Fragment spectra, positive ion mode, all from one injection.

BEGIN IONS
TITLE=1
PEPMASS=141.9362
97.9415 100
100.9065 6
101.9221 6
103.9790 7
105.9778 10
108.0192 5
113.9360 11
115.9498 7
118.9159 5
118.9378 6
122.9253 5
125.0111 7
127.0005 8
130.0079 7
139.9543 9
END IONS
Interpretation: Reads as inorganic or metal-containing ion. Confidence 0.65. tR 0.6 min.

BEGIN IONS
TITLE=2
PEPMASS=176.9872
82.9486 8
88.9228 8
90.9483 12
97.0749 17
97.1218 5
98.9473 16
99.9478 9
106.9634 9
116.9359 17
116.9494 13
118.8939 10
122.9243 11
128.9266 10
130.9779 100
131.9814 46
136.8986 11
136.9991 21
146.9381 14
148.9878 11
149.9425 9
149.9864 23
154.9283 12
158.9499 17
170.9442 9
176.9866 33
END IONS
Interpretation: Reads as inorganic or metal-containing ion. Confidence 0.65. tR 0.7 min.

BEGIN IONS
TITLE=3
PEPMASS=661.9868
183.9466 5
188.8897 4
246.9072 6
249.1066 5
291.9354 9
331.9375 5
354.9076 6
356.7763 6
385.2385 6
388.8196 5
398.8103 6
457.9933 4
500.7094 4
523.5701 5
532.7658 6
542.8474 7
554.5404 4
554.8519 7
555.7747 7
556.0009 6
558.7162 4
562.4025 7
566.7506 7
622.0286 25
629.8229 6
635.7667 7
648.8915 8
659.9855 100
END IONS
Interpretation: Reads as inorganic or metal-containing ion. Confidence 0.65. tR 0.9 min.

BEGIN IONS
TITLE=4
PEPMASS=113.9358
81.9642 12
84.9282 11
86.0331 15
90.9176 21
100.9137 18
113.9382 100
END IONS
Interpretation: Reads as inorganic or metal-containing ion. Confidence 0.65. tR 1.0 min.

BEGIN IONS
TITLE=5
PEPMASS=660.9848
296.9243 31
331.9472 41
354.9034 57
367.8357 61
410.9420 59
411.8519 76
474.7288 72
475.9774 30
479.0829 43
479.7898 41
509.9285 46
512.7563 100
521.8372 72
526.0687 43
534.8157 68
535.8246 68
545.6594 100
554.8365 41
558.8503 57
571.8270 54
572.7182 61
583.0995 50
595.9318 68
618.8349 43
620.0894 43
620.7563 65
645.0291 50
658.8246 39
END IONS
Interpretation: Reads as inorganic or metal-containing ion. Confidence 0.65. tR 1.2 min.

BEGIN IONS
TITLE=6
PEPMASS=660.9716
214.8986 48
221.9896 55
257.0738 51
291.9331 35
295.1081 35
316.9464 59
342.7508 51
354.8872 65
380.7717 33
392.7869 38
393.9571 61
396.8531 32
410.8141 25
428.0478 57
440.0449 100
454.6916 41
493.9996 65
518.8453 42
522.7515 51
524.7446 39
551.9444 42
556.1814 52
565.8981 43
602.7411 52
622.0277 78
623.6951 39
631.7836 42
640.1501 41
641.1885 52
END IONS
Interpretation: Reads as inorganic or metal-containing ion. Confidence 0.65. tR 1.2 min.

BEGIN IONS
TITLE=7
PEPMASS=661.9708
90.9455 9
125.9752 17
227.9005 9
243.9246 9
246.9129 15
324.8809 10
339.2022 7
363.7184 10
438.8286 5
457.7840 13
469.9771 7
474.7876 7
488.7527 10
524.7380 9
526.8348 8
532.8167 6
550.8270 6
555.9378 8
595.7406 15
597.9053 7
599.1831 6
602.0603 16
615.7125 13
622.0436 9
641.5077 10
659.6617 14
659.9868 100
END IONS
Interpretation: Reads as inorganic or metal-containing ion. Confidence 0.65. tR 1.3 min.

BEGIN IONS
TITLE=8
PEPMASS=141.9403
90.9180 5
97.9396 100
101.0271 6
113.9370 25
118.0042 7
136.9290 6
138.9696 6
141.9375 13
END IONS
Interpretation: Reads as inorganic or metal-containing ion. Confidence 0.65. tR 1.4 min.

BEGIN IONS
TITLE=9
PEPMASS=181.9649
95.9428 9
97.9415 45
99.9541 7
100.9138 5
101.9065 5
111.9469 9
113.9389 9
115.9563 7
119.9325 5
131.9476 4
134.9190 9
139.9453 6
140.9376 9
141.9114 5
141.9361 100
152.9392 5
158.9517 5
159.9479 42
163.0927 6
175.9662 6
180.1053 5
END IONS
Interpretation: Reads as inorganic or metal-containing ion. Confidence 0.80. tR 1.4 min.

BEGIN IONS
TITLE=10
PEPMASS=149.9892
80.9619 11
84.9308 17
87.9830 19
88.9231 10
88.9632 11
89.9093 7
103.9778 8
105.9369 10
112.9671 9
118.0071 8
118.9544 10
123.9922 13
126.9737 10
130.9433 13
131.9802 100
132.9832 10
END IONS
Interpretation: Reads as inorganic or metal-containing ion. Confidence 0.65. tR 1.5 min.

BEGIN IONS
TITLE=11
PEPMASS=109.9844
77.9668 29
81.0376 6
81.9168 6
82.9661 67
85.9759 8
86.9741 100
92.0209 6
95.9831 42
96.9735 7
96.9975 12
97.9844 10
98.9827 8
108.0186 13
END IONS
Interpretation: Reads as inorganic or metal-containing ion. Confidence 0.65. tR 1.6 min.

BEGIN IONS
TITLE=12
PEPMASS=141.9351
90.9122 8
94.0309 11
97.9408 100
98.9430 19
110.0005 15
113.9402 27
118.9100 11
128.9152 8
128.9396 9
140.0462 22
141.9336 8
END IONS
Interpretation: Reads as inorganic or metal-containing ion. A better scan would help confirm this. Confidence 0.78. tR 1.6 min.

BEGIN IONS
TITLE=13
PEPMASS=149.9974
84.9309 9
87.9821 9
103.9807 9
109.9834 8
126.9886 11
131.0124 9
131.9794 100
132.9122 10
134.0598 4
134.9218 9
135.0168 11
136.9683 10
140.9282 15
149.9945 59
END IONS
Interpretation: Reads as inorganic or metal-containing ion. Confidence 0.65. tR 1.6 min.

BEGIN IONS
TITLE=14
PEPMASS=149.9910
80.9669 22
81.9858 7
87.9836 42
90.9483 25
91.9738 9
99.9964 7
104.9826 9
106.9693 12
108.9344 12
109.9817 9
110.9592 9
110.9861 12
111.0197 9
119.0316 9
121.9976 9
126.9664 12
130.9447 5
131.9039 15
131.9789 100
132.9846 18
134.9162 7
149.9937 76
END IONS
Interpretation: Reads as inorganic or metal-containing ion. Confidence 0.65. tR 1.7 min.

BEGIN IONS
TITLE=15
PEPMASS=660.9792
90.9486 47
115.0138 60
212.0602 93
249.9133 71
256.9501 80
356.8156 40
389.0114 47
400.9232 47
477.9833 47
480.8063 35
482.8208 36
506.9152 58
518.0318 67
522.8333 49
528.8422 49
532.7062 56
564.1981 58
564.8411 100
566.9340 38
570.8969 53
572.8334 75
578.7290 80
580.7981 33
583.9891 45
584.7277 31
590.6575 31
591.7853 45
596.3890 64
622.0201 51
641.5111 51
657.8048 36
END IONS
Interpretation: Reads as inorganic or metal-containing ion. Confidence 0.65. tR 1.9 min.

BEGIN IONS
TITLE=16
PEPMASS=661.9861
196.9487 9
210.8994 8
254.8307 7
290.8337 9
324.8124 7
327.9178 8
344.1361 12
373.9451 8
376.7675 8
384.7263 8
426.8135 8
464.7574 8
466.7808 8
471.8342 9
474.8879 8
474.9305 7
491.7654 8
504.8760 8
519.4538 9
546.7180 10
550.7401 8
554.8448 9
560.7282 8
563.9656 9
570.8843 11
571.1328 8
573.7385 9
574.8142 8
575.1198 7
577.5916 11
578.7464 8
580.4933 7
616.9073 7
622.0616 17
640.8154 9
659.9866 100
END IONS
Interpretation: Reads as inorganic or metal-containing ion. Confidence 0.65. tR 2.0 min.

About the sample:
Instrument: maXis
Run type: blank
Title: 20200205 FecalKit LCMS Evaluation
Keywords: fecal, swabs
Repository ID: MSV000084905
